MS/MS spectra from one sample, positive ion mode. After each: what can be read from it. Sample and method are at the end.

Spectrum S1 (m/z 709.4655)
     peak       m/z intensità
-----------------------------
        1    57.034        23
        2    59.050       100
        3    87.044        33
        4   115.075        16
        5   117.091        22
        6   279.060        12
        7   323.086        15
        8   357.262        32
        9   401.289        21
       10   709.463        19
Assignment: Low-mass fragments fit 117.091 C6H13O2+, 87.044 C4H7O2+, 59.050 C3H7O+, 57.034 C3H5O+. No formula scored well. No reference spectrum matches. Retention time: 380 s.

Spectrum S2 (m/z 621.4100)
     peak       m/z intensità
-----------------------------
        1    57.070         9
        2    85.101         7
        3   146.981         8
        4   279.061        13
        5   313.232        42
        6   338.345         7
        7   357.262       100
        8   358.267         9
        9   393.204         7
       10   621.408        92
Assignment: Best ion formula, uncertain: C30H63NaO9P+. Confidence 0.68. Retention time: 380 s.
Assigned peaks: m/z 57.070 C4H9+; m/z 85.101 C6H13+; m/z 146.981 C2H5NaO4P+; m/z 279.061 C8H17NaO7P+; m/z 393.204 C16H35NaO7P+; m/z 621.408 C30H63NaO9P+ (precursor)

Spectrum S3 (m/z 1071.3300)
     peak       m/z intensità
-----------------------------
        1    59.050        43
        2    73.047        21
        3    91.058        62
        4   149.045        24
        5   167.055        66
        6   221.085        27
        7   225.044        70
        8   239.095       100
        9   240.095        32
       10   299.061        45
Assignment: Low-mass fragments fit 59.050 C3H7O+. No formula scored well. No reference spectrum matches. Retention time: 376 s.

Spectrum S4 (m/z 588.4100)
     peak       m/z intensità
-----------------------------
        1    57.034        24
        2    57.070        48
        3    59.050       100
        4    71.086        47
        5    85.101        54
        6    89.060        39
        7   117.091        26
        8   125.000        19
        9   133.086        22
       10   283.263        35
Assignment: Low-mass fragments fit 117.091 C6H13O2+, 89.060 C4H9O2+, 85.101 C6H13+, 71.086 C5H11+, 59.050 C3H7O+, 57.070 C4H9+, 57.034 C3H5O+. Often a marker: 89.060 (polyethylene glycol unit); isomers are possible. No formula scored well. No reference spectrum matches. Retention time: 382 s.

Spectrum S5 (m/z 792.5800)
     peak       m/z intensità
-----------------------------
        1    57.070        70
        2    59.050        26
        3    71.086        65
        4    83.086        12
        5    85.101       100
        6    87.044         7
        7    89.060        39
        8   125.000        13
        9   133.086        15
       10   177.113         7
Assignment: Low-mass fragments fit 89.060 C4H9O2+, 87.044 C4H7O2+, 85.101 C6H13+, 83.086 C6H11+, 71.086 C5H11+, 59.050 C3H7O+, 57.070 C4H9+. Often a marker: 89.060 (polyethylene glycol unit); isomers are possible. No formula scored well. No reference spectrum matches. Retention time: 400 s.

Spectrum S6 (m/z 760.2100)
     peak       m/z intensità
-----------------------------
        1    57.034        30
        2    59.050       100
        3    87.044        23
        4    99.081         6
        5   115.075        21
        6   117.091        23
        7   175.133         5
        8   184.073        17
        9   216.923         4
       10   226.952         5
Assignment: Low-mass fragments fit 99.081 C6H11O+, 87.044 C4H7O2+, 59.050 C3H7O+, 57.034 C3H5O+. No formula scored well. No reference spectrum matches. Retention time: 446 s.

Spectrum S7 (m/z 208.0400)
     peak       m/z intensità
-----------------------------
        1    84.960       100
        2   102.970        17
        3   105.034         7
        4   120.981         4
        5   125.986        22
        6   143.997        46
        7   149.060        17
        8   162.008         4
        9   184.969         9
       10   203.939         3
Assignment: Reads as calcium adduct ion (CaC7H10N3O2+). This scan alone may not settle the call. Confidence 0.76. Retention time: 538 s.

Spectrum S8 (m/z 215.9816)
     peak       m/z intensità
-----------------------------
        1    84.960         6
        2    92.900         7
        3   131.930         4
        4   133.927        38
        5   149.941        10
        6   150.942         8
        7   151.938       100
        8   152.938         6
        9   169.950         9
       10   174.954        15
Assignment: Reads as inorganic or metal-containing ion. Confidence 0.80. Retention time: 466 s.

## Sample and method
MS platform: Q Exactive
Sample: method: C18 reverse phase, positive ESI, Q Exactive; run type: medium control; extract: ethanol-water (9:1)
